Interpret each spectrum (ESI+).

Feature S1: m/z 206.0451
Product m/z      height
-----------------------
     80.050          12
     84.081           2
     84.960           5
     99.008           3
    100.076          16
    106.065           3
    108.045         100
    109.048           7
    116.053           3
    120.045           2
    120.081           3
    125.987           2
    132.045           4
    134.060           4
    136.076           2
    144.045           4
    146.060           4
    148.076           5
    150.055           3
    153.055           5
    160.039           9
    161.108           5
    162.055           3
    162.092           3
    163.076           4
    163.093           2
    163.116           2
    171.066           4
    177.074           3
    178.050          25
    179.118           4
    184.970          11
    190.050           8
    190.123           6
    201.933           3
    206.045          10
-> Ion formula probably C10H8NO4+. Retention 0.7 min.
Assigned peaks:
108.045 C6H6NO+
144.045 C9H6NO+
160.039 C9H6NO2+
178.050 C9H8NO3+
206.045 C10H8NO4+ precursor
Ranked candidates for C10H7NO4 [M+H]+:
N#CCC12C=CC(O1)C1C(=O)OC(=O)C12: 5%
7-amino-1,6-benzodioxocine-2,5-dione, Nc1cccc2c1OC(=O)C=CC(=O)O2: 5%
not listed: 90%

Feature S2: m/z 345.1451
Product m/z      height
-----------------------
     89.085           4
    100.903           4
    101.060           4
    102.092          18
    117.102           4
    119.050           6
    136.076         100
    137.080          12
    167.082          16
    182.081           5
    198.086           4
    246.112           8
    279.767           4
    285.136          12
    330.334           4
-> Likely Tyr-Tyr, NC(Cc1ccc(O)cc1)C(=O)NC(Cc1ccc(O)cc1)C(=O)O or a close isomer (C18H20N2O5, [M+H]+). Likely class: Carboxylic acids and derivatives. Retention 1.0 min.
Assigned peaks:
102.092 C5H12NO+
119.050 C8H7O+
136.076 C8H10NO+
167.082 C8H11N2O2+
182.081 C9H12NO3+
246.112 C14H16NO3+
285.136 C17H19NO3+•
Ranked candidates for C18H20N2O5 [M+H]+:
Tyr-Tyr, NC(Cc1ccc(O)cc1)C(=O)NC(Cc1ccc(O)cc1)C(=O)O: 74%
not listed: 26%

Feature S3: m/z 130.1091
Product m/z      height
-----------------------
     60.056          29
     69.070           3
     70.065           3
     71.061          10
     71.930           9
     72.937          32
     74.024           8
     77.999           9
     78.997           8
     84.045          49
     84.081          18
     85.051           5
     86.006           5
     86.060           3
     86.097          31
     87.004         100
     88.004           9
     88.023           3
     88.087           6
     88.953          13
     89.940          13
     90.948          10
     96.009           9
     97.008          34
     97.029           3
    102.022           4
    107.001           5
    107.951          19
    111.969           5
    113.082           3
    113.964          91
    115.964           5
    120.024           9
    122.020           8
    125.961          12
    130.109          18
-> Ion C4H12N5+, likely [M+H]+ of C4H11N5; structure open. Much of the strong signal is not assigned to this ion. Retention 1.2 min.

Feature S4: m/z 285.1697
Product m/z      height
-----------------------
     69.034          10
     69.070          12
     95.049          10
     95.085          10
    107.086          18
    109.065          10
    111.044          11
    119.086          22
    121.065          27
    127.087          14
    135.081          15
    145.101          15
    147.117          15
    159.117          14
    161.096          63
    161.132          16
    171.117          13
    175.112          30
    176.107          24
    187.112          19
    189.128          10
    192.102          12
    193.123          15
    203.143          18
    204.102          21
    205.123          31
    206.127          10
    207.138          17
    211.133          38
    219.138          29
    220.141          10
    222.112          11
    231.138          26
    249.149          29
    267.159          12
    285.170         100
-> Neutral losses: H2O to 267.159, 2 H2O to 249.149, 3 H2O to 231.138. Small ions: 161.132 C12H17+, 147.117 C11H15+, 135.081 C9H11O+, 127.087 C6H11N2O+, 121.065 C8H9O+, 119.086 C9H11+, 111.044 C6H7O2+, 109.065 C7H9O+, 107.086 C8H11+, 95.085 C7H11+, 95.049 C6H7O+, 69.070 C5H9+, 69.034 C4H5O+. Retention 1.3 min.

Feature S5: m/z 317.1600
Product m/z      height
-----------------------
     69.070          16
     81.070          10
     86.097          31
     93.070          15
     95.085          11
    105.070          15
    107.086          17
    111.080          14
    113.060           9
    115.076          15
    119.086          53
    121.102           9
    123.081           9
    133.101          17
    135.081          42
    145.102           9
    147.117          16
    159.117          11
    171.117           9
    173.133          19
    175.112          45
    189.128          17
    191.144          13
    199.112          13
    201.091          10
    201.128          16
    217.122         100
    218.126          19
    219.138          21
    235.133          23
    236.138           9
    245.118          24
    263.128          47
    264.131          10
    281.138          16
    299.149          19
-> Neutral losses: H2O to 299.149, 2 H2O to 281.138, 3 H2O to 263.128. Small ions: 147.117 C11H15+, 135.081 C9H11O+, 133.101 C10H13+, 123.081 C8H11O+, 121.102 C9H13+, 119.086 C9H11+, 115.076 C6H11O2+, 113.060 C6H9O2+, 111.080 C7H11O+, 107.086 C8H11+, 105.070 C8H9+, 95.085 C7H11+, 93.070 C7H9+, 86.097 C5H12N+, 81.070 C6H9+, 69.070 C5H9+. Possible markers: 86.097 (leucine or isoleucine immonium). Retention 1.6 min.

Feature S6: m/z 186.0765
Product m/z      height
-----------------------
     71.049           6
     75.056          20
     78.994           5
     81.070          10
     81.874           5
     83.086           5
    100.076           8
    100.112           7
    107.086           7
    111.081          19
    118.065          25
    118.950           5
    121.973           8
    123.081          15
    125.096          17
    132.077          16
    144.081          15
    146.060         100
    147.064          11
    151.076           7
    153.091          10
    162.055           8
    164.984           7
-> Small ions: 123.081 C8H11O+, 118.065 C8H8N+, 111.081 C7H11O+, 107.086 C8H11+, 100.076 C5H10NO+, 83.086 C6H11+, 81.070 C6H9+, 75.056 C2H7N2O+, 71.049 C4H7O+. Retention 1.7 min.

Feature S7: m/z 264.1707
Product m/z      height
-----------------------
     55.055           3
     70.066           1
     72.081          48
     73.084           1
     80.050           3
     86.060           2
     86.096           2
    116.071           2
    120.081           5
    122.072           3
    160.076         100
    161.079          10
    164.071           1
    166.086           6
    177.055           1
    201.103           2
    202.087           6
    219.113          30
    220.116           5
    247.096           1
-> Ion C14H22N3O2+, likely [M+NH4]+ of C14H18N2O2; structure open. Retention 2.0 min.
Assigned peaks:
72.081 C4H10N+
120.081 C8H10N+
160.076 C10H10NO+
166.086 C9H12NO2+
219.113 C12H15N2O2+
Ranked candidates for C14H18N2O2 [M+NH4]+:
4-AcO-DMT, CC(=O)Oc1cccc2[nH]cc(CCN(C)C)c12: 6%
N-[2-(5-hydroxy-1H-indol-3-yl)ethyl]-2-methylpropanamide, CC(C)C(=O)NCCc1c[nH]c2ccc(O)cc12: 4%
not listed: 90%

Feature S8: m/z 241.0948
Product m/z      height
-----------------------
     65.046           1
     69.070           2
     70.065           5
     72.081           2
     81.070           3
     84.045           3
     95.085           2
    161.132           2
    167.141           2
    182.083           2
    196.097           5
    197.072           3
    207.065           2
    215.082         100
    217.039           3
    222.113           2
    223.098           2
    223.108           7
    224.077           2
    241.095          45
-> Ion formula probably C9H18KN2O3+. Another ion of the same compound would help confirm this. Much of the strong signal is not assigned to this ion. Retention 2.0 min.
